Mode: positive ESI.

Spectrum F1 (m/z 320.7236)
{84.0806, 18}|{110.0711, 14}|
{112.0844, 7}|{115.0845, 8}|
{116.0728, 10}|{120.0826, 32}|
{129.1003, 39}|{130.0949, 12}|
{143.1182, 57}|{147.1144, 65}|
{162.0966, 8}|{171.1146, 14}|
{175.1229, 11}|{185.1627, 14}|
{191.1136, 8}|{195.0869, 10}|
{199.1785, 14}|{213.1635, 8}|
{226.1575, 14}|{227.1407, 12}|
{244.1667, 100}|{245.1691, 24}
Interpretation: Low-mass fragments fit 84.0806 C5H10N+. Possible markers: 84.0806 (lysine or pipecolate immonium). Observed at 200 s.

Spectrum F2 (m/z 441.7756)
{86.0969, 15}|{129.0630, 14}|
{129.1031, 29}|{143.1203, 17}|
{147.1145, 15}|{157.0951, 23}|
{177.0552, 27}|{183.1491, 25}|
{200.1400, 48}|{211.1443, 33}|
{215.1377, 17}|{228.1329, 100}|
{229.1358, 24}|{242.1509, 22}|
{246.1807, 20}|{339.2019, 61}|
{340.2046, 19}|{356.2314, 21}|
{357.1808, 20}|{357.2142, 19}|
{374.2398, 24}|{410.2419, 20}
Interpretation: Low-mass fragments fit 129.1031 C6H13N2O+, 86.0969 C5H12N+. Observed at 198 s.

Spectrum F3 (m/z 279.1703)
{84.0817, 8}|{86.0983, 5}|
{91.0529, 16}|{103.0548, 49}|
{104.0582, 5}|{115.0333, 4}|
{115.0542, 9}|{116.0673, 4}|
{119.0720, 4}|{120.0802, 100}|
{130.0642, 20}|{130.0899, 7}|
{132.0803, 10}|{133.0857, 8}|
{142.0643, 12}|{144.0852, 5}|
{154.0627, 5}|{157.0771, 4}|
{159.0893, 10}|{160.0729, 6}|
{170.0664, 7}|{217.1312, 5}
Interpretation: Likely formula C15H22N2O3 ([M+H]+, ion C15H23N2O3+). Likely class: Carboxylic acids and derivatives. (p = 0.82). Observed at 207 s.
Peak formulas, by exact mass: 217.1312: C13H17N2O+ (loss of C2H6O2); 142.0643: C10H8N+; 132.0803: C9H10N+; 130.0642: C9H8N+; 120.0802: C8H10N+; 115.0542: C9H7+; 103.0548: C8H7+; 91.0529: C7H7+; 84.0817: C5H10N+
Chance of each structure for C15H22N2O3 [M+H]+: H-Phe-Leu-OH, CC(C)CC(NC(=O)C(N)Cc1ccccc1)C(=O)O, p=10%; H-Leu-Phe-OH, CC(C)CC(N)C(=O)NC(Cc1ccccc1)C(=O)O, p=9%; Phenylalanylisoleucine, CCC(C)C(NC(=O)C(N)Cc1ccccc1)C(=O)O, p=6%; not listed, p=75%

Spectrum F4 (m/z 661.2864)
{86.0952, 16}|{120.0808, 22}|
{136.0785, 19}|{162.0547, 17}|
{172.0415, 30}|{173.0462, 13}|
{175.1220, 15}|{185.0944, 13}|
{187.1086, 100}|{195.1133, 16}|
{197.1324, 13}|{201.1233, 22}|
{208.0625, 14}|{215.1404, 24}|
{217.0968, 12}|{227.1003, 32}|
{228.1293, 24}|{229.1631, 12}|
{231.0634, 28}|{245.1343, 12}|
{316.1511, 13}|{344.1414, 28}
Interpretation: Low-mass fragments fit 120.0808 C8H10N+, 86.0952 C5H12N+. Possible markers: 120.0808 (phenylalanine immonium), 86.0952 (leucine or isoleucine immonium). Observed at 202 s.

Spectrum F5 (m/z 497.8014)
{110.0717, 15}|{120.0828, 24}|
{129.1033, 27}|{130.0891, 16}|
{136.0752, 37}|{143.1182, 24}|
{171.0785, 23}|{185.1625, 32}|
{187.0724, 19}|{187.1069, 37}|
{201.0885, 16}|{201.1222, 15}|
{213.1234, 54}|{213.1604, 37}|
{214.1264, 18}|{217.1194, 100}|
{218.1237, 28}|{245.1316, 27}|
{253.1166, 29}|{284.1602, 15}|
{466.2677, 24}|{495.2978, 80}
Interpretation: Low-mass fragments fit 129.1033 C6H13N2O+. Observed at 197 s.

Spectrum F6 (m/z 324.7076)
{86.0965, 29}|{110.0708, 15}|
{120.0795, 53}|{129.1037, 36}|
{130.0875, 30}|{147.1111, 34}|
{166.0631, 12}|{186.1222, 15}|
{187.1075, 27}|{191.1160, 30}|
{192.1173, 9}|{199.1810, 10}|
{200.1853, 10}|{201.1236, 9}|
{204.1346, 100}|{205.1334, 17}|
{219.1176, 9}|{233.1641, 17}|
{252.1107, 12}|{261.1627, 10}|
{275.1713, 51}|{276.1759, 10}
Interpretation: Low-mass fragments fit 86.0965 C5H12N+. Possible markers: 86.0965 (leucine or isoleucine immonium). Observed at 209 s.

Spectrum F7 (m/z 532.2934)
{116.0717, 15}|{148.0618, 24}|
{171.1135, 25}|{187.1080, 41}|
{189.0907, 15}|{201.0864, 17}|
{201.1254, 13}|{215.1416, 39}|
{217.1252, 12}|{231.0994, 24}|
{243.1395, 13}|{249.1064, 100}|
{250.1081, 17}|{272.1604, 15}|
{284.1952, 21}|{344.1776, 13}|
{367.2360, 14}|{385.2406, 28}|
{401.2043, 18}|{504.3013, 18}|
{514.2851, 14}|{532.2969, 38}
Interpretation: Tentative composition C23H42N5O9+. This scan alone may not settle the call. (p = 0.73). Observed at 196 s.
Peak formulas, by exact mass: 532.2969: C23H42N5O9+ precursor; 514.2851: C23H40N5O8+ (loss of H2O); 504.3013: C22H42N5O8+ (loss of CO); 344.1776: C10H26N5O8+; 284.1952: C14H26N3O3+; 272.1604: C12H22N3O4+; 249.1064: C9H17N2O6+; 243.1395: C16H19O2+; 215.1416: C15H19O+; 201.0864: C8H13N2O4+; 189.0907: C12H13O2+; 187.1080: C8H15N2O3+; 171.1135: C8H15N2O2+; 148.0618: C6H6N5+; 116.0717: C5H10NO2+

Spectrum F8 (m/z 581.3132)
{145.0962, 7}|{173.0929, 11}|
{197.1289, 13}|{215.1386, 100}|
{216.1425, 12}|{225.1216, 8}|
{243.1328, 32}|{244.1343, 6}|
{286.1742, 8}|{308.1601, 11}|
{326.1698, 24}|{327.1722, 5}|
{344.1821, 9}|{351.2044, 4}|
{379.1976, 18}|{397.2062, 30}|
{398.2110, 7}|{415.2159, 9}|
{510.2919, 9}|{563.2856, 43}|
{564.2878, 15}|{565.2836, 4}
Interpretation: Ranked ion formulas (unconfirmed): C28H45N4O9+, score 0.22. Low-mass fragments fit 145.0962 C6H13N2O2+. Observed at 210 s.

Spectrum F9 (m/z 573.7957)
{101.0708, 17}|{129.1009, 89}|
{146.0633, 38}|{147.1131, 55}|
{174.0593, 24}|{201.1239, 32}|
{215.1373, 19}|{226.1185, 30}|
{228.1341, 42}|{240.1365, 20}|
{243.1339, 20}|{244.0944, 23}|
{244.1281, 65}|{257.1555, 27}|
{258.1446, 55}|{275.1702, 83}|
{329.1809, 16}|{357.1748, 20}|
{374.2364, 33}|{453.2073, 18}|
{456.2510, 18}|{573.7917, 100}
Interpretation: Low-mass fragments fit 101.0708 C4H9N2O+. Observed at 192 s.

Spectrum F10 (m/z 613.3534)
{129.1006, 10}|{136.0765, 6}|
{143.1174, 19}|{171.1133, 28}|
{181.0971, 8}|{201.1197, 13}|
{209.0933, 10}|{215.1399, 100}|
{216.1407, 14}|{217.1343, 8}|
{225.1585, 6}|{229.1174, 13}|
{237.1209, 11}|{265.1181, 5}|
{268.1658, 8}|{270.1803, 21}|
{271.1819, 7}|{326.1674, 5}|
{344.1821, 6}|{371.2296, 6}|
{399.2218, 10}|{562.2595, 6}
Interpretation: Tentative composition C28H49N6O9+. (p = 0.65). Observed at 211 s.
Peak formulas, by exact mass: 270.1803: C13H24N3O3+; 268.1658: C13H22N3O3+; 225.1585: C12H21N2O2+; 217.1343: C13H17N2O+; 215.1399: C10H19N2O3+; 209.0933: C10H13N2O3+; 181.0971: C9H13N2O2+; 171.1133: C8H15N2O2+; 143.1174: C7H15N2O+; 136.0765: C8H10NO+

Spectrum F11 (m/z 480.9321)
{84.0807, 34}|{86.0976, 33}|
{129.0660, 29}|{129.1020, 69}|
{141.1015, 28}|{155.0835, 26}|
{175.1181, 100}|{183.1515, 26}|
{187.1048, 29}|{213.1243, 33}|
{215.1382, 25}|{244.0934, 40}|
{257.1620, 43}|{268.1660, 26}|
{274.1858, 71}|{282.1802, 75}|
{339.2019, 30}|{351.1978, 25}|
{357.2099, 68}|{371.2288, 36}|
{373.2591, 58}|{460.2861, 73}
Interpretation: Low-mass fragments fit 86.0976 C5H12N+, 84.0807 C5H10N+. Possible markers: 86.0976 (leucine or isoleucine immonium), 84.0807 (lysine or pipecolate immonium). Observed at 205 s.

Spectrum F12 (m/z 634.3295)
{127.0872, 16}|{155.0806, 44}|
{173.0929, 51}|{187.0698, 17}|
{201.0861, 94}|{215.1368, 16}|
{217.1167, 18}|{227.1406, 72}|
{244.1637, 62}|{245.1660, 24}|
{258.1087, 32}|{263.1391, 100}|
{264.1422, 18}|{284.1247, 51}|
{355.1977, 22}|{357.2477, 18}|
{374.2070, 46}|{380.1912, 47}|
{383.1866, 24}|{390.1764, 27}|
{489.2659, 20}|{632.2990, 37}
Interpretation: No annotation. Observed at 212 s.

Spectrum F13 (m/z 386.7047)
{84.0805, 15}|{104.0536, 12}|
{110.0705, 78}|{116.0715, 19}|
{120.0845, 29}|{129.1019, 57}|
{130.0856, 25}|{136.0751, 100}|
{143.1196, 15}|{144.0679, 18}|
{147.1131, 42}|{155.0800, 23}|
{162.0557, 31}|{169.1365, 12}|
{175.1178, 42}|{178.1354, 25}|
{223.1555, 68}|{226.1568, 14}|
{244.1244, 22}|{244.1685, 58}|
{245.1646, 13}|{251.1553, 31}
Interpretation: Low-mass fragments fit 116.0715 C5H10NO2+, 84.0805 C5H10N+. Observed at 191 s.

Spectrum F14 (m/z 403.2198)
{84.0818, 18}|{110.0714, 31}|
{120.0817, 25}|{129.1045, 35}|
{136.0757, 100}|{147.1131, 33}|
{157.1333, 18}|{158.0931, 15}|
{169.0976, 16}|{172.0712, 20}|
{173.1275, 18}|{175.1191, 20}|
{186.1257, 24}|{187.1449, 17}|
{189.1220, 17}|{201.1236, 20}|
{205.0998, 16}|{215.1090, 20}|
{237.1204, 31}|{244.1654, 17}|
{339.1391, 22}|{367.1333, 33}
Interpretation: Low-mass fragments fit 84.0818 C5H10N+. Possible markers: 84.0818 (lysine or pipecolate immonium). Observed at 195 s.

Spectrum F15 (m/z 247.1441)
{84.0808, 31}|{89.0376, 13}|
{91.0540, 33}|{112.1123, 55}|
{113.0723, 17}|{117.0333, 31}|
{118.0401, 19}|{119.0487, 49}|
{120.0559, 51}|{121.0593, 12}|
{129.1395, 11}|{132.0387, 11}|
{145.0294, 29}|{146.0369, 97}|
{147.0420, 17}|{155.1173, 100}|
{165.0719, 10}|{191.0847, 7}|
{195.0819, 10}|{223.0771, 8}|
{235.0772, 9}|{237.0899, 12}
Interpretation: Ranked ion formulas (unconfirmed): C14H19N2O2+, score 0.74. Under C14H19N2O2+: peaks explained: 155.1173 C8H15N2O+, 145.0294 C9H5O2+, 119.0487 C8H7O+, 117.0333 C8H5O+, 112.1123 C7H14N+, 91.0540 C7H7+, 89.0376 C7H5+, 84.0808 C5H10N+. Observed at 205 s.

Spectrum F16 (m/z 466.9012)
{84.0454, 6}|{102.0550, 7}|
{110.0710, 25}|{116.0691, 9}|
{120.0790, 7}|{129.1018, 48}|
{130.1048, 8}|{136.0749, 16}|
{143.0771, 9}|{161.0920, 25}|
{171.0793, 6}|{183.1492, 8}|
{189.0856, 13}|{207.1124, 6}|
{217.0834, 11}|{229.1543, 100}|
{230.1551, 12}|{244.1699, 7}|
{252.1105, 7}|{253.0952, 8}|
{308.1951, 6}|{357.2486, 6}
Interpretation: Low-mass fragments fit 116.0691 C5H10NO2+, 102.0550 C4H8NO2+, 84.0454 C4H6NO+. Observed at 201 s.

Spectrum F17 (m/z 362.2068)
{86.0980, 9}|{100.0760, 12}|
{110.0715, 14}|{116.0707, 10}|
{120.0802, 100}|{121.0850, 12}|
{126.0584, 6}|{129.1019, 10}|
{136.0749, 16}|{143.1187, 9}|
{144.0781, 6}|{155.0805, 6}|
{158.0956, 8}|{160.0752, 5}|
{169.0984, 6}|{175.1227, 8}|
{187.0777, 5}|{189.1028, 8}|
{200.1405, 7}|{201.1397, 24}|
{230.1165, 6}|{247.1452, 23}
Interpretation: Tentative composition C19H28N3O4+. (p = 0.52). Observed at 203 s.
Peak formulas, by exact mass: 247.1452: C14H19N2O2+; 230.1165: C14H16NO2+; 201.1397: C13H17N2+; 189.1028: C11H13N2O+; 175.1227: C11H15N2+; 169.0984: C8H13N2O2+; 160.0752: C10H10NO+; 158.0956: C11H12N+; 155.0805: C7H11N2O2+; 143.1187: C7H15N2O+; 136.0749: C8H10NO+; 129.1019: C6H13N2O+; 120.0802: C8H10N+; 116.0707: C5H10NO2+; 110.0715: C5H8N3+; 100.0760: C5H10NO+

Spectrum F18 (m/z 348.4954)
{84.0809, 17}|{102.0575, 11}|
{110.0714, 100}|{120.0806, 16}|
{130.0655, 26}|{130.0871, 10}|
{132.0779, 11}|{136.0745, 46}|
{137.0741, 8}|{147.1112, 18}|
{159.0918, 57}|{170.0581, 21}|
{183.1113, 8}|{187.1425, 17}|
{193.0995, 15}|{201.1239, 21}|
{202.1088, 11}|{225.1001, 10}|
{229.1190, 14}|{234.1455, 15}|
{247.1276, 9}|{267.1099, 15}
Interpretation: Low-mass fragments fit 147.1112 C6H15N2O2+, 130.0871 C6H12NO2+, 130.0655 C9H8N+, 120.0806 C8H10N+, 84.0809 C5H10N+. Possible markers: 130.0655 (indole methylene), 120.0806 (phenylalanine immonium), 84.0809 (lysine or pipecolate immonium). Observed at 200 s.

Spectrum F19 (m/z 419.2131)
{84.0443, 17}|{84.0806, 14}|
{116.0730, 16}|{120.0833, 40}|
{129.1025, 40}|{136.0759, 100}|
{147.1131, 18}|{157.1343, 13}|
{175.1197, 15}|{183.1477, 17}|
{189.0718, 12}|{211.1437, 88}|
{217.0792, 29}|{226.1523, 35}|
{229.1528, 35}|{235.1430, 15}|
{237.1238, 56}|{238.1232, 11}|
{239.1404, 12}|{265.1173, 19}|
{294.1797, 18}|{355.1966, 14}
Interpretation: Precursor loses CH2O2 + H2O to 355.1966. Low-mass fragments fit 157.1343 C8H17N2O+, 84.0806 C5H10N+, 84.0443 C4H6NO+. Possible markers: 84.0443 (glutamate or glutamine fragment). Observed at 210 s.

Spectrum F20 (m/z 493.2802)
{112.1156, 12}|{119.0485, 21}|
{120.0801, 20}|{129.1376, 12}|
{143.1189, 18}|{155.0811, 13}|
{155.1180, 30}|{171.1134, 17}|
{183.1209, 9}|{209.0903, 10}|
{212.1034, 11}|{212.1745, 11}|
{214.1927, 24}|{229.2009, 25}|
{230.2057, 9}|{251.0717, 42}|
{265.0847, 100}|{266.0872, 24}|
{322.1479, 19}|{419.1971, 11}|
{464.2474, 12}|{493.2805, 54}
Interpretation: [M+H]+ of C28H36N4O4; a weak lead is O=C1CC2NCCCNCCCCN(CCCN1)C(=O)C1c3c(cccc32)OC1c1ccc(O)cc1 or something close to it. (p = 0.50). Observed at 209 s.
Peak formulas, by exact mass: 493.2805: C28H37N4O4+ precursor; 419.1971: C25H27N2O4+ (loss of C3H10N2); 265.0847: C17H13O3+; 229.2009: C11H25N4O+; 212.1745: C11H22N3O+; 212.1034: C9H14N3O3+; 209.0903: C10H13N2O3+; 171.1134: C8H15N2O2+; 155.1180: C8H15N2O+; 155.0811: C7H11N2O2+; 143.1189: C7H15N2O+; 129.1376: C7H17N2+; 120.0801: C8H10N+; 119.0485: C8H7O+
Chance of each structure for C28H36N4O4 [M+H]+: O=C1C2c3cc(ccc3OC2c2ccc(O)cc2)C2CC(O)=NCCCN1CCCCNCCCN2, p=27%; O=C1CC2NCCCNCCCCN(CCCN1)C(=O)C=Cc1ccc(O)c(c1)Oc1ccc2cc1, p=15%; O=C1CC2NCCCNCCCCN(CCCN1)C(=O)C1c3c(cccc32)OC1c1ccc(O)cc1, p=14%; not listed, p=44%

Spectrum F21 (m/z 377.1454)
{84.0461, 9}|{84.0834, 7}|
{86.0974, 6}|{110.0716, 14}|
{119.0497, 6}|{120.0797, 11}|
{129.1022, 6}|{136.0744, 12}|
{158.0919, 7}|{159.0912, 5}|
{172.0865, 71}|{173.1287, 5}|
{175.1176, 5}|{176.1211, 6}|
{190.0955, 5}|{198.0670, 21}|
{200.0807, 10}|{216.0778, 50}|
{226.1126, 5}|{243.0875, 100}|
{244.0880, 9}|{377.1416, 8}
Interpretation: Tentatively Riboflavin, Cc1cc2nc3c(=O)[nH]c(=O)nc-3n(CC(O)C(O)C(O)CO)c2cc1C (C17H20N4O6, [M+H]+). Likely class: Pteridines and derivatives. This scan alone may not settle the call. (p = 0.62). Observed at 191 s.
Peak formulas, by exact mass: 377.1416: C17H21N4O6+ precursor; 200.0807: C11H10N3O+; 190.0955: C10H12N3O+; 175.1176: C6H15N4O2+; 172.0865: C10H10N3+; 159.0912: C10H11N2+; 158.0919: C6H12N3O2+; 136.0744: C8H10NO+; 129.1022: C6H13N2O+; 120.0797: C8H10N+; 119.0497: C8H7O+; 110.0716: C5H8N3+; 86.0974: C5H12N+
Chance of each structure for C17H20N4O6 [M+H]+: Riboflavin, Cc1cc2nc3c(=O)[nH]c(=O)nc-3n(CC(O)C(O)C(O)CO)c2cc1C, p=62%; Cc1cc2nc3[nH]c(=O)n(CC(O)C(O)C(O)CO)c(=O)c3nc2cc1C, p=7%; Cc1cc2nc(-c3nnco3)c(=O)n(CC(O)C(O)C(O)CO)c2cc1C, p=7%; Cc1cccc2c1nc1c(=O)n(C)c(=O)nc-1n2CC(O)C(O)C(O)CO, p=4%; not listed, p=20%

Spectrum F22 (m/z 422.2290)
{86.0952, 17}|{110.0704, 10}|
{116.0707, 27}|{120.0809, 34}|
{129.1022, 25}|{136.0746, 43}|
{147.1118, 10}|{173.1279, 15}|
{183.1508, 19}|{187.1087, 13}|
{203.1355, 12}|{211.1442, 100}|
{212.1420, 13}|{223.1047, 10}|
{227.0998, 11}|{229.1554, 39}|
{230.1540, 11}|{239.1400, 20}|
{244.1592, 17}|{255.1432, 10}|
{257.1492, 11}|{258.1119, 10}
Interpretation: Tentative composition C21H32N3O6+. (p = 0.56). Observed at 211 s.
Peak formulas, by exact mass: 258.1119: C15H16NO3+; 257.1492: C12H21N2O4+; 239.1400: C12H19N2O3+; 230.1540: C15H20NO+; 229.1554: C11H21N2O3+; 212.1420: C15H18N+; 211.1442: C11H19N2O2+; 187.1087: C8H15N2O3+; 173.1279: C8H17N2O2+; 147.1118: C6H15N2O2+; 136.0746: C8H10NO+; 129.1022: C6H13N2O+; 120.0809: C8H10N+; 116.0707: C5H10NO2+; 110.0704: C5H8N3+; 86.0952: C5H12N+

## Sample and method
Sample origin: Mus musculus
Mass spectrometer: maXis
Study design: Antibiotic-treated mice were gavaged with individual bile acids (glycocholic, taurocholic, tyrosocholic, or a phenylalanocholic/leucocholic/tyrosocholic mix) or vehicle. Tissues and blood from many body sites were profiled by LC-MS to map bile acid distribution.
Sample: material: colon; method: C18 reverse phase, ESI positive, maXis Impact HD; health: healthy; background: antibiotic treated (ampicillin, vancomycin, neomycin, metronidazole); treatment: gavage of Tyrosocholic acid; extract: methanol-water (7:3)
Dataset: Antibiotic Mice All Tissue
Keywords: Antibiotics, Bile Acids, Mice tissue
